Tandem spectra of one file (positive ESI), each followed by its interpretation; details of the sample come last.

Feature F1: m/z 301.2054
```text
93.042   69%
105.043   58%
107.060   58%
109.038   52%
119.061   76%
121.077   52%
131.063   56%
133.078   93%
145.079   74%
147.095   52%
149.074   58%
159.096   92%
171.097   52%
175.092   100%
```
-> Unassigned. It comes off at 470 s.

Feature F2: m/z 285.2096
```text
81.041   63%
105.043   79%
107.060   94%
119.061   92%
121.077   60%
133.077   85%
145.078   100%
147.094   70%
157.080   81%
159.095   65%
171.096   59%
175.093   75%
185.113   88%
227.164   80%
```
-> Small ions: 119.061 C7H7N2+. It comes off at 470 s.

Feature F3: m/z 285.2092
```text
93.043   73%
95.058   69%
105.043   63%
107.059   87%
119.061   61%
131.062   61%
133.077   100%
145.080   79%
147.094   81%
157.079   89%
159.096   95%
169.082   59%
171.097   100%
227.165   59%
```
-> Unknown. It comes off at 472 s.

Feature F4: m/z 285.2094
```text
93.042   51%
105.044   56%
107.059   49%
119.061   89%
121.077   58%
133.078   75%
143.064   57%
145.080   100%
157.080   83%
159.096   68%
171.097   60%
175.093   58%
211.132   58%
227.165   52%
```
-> Small ions: 119.061 C7H7N2+. It comes off at 473 s.

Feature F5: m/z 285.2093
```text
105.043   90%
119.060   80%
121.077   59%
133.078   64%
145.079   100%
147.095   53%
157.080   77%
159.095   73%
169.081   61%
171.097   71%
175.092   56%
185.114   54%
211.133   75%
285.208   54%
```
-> No confident match or formula. It comes off at 475 s.

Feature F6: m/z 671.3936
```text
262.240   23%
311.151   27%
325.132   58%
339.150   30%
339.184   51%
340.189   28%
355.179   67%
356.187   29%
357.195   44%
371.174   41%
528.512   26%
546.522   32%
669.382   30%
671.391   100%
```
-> Formula candidates: C34H59N2O9S+ (84% of fragment height). It comes off at 476 s.

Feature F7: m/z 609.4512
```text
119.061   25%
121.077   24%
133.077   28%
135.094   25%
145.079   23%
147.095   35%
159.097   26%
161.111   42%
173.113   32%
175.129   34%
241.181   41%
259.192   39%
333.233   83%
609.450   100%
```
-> Small ions: 119.061 C7H7N2+. It comes off at 478 s.

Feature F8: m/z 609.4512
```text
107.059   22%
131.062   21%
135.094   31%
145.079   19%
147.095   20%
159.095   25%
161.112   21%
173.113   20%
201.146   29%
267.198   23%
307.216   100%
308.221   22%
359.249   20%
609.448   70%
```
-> Not annotated. It comes off at 481 s.

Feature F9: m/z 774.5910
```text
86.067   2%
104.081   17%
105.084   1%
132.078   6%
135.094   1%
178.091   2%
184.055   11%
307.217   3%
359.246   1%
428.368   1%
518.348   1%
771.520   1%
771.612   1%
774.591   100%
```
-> No annotation. It comes off at 484 s.

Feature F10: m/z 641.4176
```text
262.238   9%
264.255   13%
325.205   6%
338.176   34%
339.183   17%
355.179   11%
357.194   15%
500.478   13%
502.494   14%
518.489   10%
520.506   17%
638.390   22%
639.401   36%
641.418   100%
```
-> Formula candidates: C37H57N2O7+ (66% of fragment height). Top candidate: [M+H]+ of C37H56N2O7. Assuming C37H57N2O7+: fragment formulas: 338.176 C21H24NO3+, 262.238 C14H32NO3+. It comes off at 485 s.

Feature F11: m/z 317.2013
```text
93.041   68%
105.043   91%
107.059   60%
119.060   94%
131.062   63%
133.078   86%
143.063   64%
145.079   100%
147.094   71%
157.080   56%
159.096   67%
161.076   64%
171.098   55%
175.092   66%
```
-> Small ions: 119.060 C7H7N2+. It comes off at 487 s.

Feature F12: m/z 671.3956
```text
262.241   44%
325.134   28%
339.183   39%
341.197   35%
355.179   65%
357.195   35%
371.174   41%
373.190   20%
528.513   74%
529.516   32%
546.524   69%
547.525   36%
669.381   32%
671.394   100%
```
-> Unknown. It comes off at 487 s.

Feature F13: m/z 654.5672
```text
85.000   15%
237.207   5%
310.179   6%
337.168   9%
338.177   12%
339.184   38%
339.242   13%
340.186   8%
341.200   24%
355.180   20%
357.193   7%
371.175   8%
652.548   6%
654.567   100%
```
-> No annotation. It comes off at 488 s.

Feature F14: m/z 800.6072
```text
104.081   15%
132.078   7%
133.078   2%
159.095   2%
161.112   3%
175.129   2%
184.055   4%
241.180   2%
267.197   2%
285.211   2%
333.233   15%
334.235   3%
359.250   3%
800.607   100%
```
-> Not annotated. It comes off at 491 s.

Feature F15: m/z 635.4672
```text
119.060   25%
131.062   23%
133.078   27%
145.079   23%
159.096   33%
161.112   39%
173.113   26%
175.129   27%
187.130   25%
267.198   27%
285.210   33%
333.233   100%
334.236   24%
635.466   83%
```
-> Small ions: 119.060 C7H7N2+. It comes off at 493 s.

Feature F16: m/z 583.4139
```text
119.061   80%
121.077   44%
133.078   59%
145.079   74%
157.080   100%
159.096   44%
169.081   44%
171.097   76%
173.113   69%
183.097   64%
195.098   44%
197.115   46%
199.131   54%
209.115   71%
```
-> Small ions: 119.061 C7H7N2+. It comes off at 494 s.

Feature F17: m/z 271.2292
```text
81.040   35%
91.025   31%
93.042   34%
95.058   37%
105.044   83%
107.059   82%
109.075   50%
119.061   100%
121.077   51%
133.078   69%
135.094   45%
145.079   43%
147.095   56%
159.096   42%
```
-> Unassigned. It comes off at 498 s.

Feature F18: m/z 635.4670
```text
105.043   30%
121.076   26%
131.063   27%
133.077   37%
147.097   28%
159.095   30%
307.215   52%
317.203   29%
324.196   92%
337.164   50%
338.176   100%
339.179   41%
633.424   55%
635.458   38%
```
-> Not annotated. It comes off at 498 s.

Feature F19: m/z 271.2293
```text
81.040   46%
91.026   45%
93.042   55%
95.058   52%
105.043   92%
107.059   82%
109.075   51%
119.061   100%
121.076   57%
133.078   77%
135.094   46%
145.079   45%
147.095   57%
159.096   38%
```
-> Not annotated. It comes off at 499 s.

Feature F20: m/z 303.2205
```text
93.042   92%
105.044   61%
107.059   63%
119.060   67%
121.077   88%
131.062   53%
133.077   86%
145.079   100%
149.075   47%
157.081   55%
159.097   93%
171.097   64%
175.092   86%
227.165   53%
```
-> Unknown. It comes off at 500 s.

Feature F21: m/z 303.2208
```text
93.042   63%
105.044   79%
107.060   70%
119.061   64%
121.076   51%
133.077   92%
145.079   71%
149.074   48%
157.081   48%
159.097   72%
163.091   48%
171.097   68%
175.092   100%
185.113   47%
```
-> Not annotated. It comes off at 508 s.

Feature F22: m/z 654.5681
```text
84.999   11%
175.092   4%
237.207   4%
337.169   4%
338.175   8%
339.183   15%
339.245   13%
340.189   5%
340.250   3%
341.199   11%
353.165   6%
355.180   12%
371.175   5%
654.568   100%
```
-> Unassigned. It comes off at 510 s.

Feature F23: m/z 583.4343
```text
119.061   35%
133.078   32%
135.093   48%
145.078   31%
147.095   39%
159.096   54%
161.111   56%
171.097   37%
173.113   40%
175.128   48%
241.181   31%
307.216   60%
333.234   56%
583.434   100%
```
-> Unassigned. It comes off at 513 s.

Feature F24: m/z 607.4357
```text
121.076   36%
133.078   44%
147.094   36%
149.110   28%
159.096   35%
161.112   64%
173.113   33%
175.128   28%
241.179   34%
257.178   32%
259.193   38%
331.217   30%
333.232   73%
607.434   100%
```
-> No annotation. It comes off at 513 s.

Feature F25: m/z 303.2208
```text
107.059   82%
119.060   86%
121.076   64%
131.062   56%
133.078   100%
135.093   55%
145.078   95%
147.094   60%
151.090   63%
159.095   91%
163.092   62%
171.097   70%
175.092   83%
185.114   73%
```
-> No confident match or formula. It comes off at 516 s.

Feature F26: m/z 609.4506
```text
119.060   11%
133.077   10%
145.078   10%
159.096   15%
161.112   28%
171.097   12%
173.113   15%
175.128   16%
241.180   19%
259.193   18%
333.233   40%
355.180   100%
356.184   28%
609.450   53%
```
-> Small ions: 119.060 C7H7N2+. It comes off at 520 s.

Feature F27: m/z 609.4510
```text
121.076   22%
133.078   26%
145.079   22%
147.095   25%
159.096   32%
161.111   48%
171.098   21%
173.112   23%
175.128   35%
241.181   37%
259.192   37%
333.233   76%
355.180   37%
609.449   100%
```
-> Unassigned. It comes off at 522 s.

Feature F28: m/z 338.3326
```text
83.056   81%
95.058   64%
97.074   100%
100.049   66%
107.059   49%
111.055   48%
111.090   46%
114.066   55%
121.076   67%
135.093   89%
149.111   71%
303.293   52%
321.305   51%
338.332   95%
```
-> Precursor loses NH3 to 321.305. Small ions: 114.066 C4H8N3O+. It comes off at 522 s.

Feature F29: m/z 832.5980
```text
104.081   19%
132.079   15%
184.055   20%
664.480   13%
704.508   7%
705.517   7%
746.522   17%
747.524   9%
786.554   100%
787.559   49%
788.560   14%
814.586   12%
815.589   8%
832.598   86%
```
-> Precursor loses H2O to 814.586, C2H6O to 786.554. It comes off at 534 s.

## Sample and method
Organism: Sarcophyton glaucum
Instrument: maXis
Study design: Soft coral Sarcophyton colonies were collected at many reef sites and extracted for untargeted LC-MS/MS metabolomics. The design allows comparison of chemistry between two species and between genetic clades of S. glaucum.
Sample: method: C18 reverse phase, ESI positive, maXis; latitude and longitude as deposited: 7.70 N, 134.56 E; extract: dichloromethane-methanol (1:1); material: soft coral tissue, dried; genotype: clade D
Dataset: Sarcophyton coral samples from Palau
Repository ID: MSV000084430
